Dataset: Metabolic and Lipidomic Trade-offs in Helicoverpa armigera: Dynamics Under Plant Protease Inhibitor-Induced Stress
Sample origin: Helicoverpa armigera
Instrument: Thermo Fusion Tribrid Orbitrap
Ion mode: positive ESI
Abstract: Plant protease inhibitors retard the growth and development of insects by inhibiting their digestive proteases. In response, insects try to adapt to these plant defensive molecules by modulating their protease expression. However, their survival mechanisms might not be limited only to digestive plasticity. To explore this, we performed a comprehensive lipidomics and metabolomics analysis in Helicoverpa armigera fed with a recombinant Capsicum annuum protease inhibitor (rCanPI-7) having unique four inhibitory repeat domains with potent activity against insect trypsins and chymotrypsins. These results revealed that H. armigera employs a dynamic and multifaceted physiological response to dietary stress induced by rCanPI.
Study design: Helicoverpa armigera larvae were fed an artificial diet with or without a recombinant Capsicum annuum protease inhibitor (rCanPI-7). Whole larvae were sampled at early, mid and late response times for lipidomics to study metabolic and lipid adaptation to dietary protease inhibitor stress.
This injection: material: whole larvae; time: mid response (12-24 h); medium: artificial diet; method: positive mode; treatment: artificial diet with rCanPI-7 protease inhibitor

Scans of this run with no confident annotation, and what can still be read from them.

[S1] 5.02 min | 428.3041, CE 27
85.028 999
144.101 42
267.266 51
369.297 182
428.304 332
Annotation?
Fragments with one fitting formula: 85.028 C4H5O2+. Ranked ion formulas (unconfirmed): C23H42NO6+ (100% of fragment height). The spectrum may be mixed.

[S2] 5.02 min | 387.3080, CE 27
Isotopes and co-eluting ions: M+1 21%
75.044 775 C3H7O2+
81.069 565 C6H9+
83.085 459 C6H11+
85.101 460 C6H13+
95.085 999 C7H11+
97.101 394 C7H13+
109.101 784 C8H13+
123.116 304 C9H15+
131.070 479 C6H11O3+
239.236 241 C16H31O+ loss of C6H12O4
What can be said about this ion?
Ion C22H43O5+, likely [M+H]+ of C22H42O5; structure open.
Candidates for C22H44O6 [M+H-H2O]+, with the chance of each: [3-(2,3-dihydroxypropoxy)-2-hydroxypropyl] hexadecanoate, CCCCCCCCCCCCCCCC(=O)OCC(O)COCC(O)CO 0.05 | none of these 0.95

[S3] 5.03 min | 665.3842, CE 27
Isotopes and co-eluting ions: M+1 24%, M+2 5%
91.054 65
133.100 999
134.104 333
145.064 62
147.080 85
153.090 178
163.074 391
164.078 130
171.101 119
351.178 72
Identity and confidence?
Fragments with one fitting formula: 133.100 C10H13+, 91.054 C7H7+.

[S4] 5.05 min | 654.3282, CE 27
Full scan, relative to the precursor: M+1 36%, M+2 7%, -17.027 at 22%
393.084 32
525.177 236 C25H35O8P2+ loss of C8H19N
581.239 999 C29H43O8P2+ loss of C4H11N
637.301 503 C33H51O8P2+ loss of NH3
What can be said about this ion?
Ion formula probably C33H54NO8P2+.
Candidates for C33H50O8P2 [M+NH4]+, with the chance of each: CC(C)(C)c1ccc(OP2(=O)OCC3(CO2)COP(=O)(Oc2ccc(C(C)(C)C)cc2C(C)(C)C)OC3)c(C(C)(C)C)c1 0.33 | none of these 0.67

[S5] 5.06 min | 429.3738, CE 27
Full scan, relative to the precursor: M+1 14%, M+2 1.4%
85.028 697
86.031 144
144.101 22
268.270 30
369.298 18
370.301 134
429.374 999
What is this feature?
Precursor loses C3H9N to 370.301. Fragments with one fitting formula: 85.028 C4H5O2+. Ranked ion formulas (unconfirmed): C29H49O2+ (49% of fragment height).

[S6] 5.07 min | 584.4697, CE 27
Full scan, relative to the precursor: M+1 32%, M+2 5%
87.044 49 C4H7O2+
89.059 872 C4H9O2+
133.085 999 C6H13O3+
171.137 73 C10H19O2+
177.111 305 C8H17O4+
227.199 84 C14H27O2+
283.173 59 C12H27O7+
283.261 226 C18H35O2+
327.199 49 C14H31O8+
371.225 248 C16H35O9+
Identity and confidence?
[M+NH4]+ of C30H62O9; a weak lead is CCCCCCCCCCCCCCOCCOCCOCCOCCOCCOCCOCCOCCO or something close to it. Class: Organooxygen compounds.
Candidates for C30H62O9 [M+NH4]+, with the chance of each: CCCCCCCCCCCCCCOCCOCCOCCOCCOCCOCCOCCOCCO 0.59 | none of these 0.41

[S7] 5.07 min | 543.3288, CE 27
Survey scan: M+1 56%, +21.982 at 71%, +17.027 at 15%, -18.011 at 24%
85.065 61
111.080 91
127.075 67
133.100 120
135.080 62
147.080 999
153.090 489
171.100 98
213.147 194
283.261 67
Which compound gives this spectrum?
Fragments with one fitting formula: 133.100 C10H13+. Ranked ion formulas (unconfirmed): C32H47O7+ (89% of fragment height); C27H47N2O9+ (93% of fragment height).

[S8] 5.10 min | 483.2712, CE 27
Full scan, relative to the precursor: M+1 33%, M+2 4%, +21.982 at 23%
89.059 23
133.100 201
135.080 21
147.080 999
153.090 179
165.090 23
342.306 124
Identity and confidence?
Fragments with one fitting formula: 133.100 C10H13+. Ranked ion formulas (unconfirmed): C22H44O9P+ (93% of fragment height).

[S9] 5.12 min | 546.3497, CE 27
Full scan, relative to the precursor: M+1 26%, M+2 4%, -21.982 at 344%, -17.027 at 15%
86.096 109 C5H12N+
104.106 477 C5H14NO+
146.981 399 C2H5NaO4P+
341.303 221 C21H41O3+
487.276 999 C23H45NaO7P+ loss of C3H9N
546.350 189 precursor
What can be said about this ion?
Tentatively the lipid LPC 18:0 (C26H54NO7P, [M+Na]+).

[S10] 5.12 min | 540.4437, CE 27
87.044 57 C4H7O2+
89.059 638
99.044 40 C5H7O2+
133.085 756
177.111 192
239.147 40
283.173 45 C12H27O7+
283.261 999 C18H35O2+
284.265 64
327.199 257 C14H31O8+
Best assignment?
[M+NH4]+ of C28H58O8; a weak lead is CCCCCCCCCCCCCCOCCOCCOCCOCCOCCOCCOCCO or something close to it. Class: Organooxygen compounds. A better scan would help confirm this. The spectrum may be mixed.
Candidates for C28H58O8 [M+NH4]+, with the chance of each: CCCCCCCCCCCCCCOCCOCCOCCOCCOCCOCCOCCO 0.54 | none of these 0.46

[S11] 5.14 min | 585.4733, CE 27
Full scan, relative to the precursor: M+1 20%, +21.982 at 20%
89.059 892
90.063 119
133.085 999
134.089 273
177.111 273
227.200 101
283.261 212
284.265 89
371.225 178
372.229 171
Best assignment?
[M+NH4]+ of C30H62O9; a weak lead is CCCCCCCCCCCCCCOCCOCCOCCOCCOCCOCCOCCOCCO or something close to it. What was isolated is the M+1 isotope of that ion.

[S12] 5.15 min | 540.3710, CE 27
87.044 71 C4H7O2+
89.059 806 C4H9O2+
133.085 961 C6H13O3+
177.111 253 C8H17O4+
221.137 44 C10H21O5+
239.147 54 C10H23O6+
283.173 54 C12H27O7+
283.261 999 C18H35O2+
284.265 52
327.199 396 C14H31O8+
Best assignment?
Ion formula probably C26H54NO10+. The spectrum may be mixed.

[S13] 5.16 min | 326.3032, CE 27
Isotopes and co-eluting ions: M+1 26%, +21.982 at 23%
81.070 353 C6H9+
83.085 390 C6H11+
95.085 369 C7H11+
97.101 293 C7H13+
109.101 246 C8H13+
121.100 453 C9H13+
135.116 226 C10H15+ loss of C10H25NO2
308.293 630 C20H38NO+ loss of H2O
309.277 999 C20H37O2+ loss of NH3
326.303 546 precursor
Which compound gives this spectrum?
Tentatively the lipid NAE 18:1 (C20H39NO2, [M+H]+).

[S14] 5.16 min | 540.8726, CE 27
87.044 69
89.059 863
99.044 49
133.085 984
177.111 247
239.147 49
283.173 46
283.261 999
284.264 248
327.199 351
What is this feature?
Fragments with one fitting formula: 89.059 C4H9O2+, 87.044 C4H7O2+. Commonly read as 89.059 (polyethylene glycol unit), though other structures fit. The spectrum may be mixed.

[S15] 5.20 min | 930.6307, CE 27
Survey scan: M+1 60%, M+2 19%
87.044 30
89.059 74 C4H9O2+
99.044 31
133.085 63 C6H13O3+
155.069 25
283.261 999 C18H35O2+
What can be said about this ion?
Ion formula probably C46H92NO17+.
Candidates for C46H88O17 [M+NH4]+, with the chance of each: CCCCCCCCCCCCCCCC(=O)OCCOCCOCCOCCOCCOCCOCCOCCOCCOCCOCCOCCOC(=O)CCCCC(=O)O 0.18 | none of these 0.82
